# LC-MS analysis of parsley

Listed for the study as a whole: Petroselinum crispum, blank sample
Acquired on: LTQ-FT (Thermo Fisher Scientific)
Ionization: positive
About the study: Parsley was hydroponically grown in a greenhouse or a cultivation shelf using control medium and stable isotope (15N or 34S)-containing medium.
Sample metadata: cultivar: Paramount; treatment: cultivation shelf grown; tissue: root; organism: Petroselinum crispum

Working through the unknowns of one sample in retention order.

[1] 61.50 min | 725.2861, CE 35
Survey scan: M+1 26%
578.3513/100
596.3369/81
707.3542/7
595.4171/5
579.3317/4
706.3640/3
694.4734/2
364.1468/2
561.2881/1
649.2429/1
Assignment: Candidate ion formulas, none certain: C26H54N4O13PS2+ 0.16.

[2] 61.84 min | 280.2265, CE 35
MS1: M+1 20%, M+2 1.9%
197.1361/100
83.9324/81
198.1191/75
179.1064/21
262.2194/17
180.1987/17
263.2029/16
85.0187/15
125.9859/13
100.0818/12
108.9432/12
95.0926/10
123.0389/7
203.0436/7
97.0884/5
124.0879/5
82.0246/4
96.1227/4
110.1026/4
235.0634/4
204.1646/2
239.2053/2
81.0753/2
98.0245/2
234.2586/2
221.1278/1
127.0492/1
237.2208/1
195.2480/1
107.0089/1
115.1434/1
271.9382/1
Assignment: Tentative composition C17H30NO2+. Much of the strong signal is not assigned to this ion.

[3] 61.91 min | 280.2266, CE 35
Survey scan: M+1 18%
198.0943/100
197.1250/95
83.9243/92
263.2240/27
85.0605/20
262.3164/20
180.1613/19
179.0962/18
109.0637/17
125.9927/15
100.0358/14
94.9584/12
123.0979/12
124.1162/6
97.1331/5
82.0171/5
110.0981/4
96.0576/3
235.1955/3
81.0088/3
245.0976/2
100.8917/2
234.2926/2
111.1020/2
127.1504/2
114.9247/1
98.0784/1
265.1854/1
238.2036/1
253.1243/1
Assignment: Tentative composition C17H30NO2+. Much of the strong signal is not assigned to this ion.

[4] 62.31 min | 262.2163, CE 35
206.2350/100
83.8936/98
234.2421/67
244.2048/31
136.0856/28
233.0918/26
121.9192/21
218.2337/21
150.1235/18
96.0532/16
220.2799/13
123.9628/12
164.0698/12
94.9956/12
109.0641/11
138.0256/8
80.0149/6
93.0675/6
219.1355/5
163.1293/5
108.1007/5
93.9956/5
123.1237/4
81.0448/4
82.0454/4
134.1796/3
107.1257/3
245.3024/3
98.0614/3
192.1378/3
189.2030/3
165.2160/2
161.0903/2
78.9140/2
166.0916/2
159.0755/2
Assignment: Mass differences fit H2O to 244.2048.

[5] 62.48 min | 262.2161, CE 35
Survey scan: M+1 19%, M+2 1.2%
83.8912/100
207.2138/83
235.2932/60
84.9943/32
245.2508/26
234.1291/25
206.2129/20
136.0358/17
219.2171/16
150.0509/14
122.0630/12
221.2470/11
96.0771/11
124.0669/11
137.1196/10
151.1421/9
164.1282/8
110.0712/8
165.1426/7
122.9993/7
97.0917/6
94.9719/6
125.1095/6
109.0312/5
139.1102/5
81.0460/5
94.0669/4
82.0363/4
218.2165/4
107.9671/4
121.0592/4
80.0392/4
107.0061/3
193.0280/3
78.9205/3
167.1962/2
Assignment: Tentative composition C17H28NO+. This ion alone may not settle the call. Much of the strong signal is not assigned to this ion.

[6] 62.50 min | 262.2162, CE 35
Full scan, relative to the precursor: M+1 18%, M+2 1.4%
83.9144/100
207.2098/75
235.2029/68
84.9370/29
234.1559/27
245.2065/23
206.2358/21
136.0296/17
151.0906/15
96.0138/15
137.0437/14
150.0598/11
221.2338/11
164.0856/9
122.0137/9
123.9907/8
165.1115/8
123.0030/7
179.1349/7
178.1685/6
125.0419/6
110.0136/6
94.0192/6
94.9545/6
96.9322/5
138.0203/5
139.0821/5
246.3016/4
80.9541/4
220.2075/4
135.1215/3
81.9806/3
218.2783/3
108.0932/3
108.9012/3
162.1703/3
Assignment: Tentative composition C17H28NO+. This ion alone may not settle the call. Much of the strong signal is not assigned to this ion.

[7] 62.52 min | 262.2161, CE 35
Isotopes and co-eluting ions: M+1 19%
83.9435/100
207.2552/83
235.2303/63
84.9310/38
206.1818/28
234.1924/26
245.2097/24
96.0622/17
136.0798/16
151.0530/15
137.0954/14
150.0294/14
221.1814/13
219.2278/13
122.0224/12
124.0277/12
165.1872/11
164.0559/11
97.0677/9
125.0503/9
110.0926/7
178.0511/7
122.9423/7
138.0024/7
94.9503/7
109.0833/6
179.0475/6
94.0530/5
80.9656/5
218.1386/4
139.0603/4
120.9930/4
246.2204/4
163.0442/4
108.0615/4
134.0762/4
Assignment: Tentative composition C17H28NO+. This ion alone may not settle the call. Much of the strong signal is not assigned to this ion.

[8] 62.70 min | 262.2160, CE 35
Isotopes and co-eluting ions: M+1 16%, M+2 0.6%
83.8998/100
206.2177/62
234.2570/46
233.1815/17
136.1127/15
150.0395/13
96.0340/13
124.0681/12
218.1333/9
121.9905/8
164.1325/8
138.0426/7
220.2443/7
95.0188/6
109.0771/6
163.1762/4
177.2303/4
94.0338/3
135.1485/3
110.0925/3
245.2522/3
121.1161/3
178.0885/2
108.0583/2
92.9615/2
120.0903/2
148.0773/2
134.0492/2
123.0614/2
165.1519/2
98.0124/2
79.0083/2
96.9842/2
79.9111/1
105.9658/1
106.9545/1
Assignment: Tentative composition C17H28NO+. This ion alone may not settle the call. Much of the strong signal is not assigned to this ion.
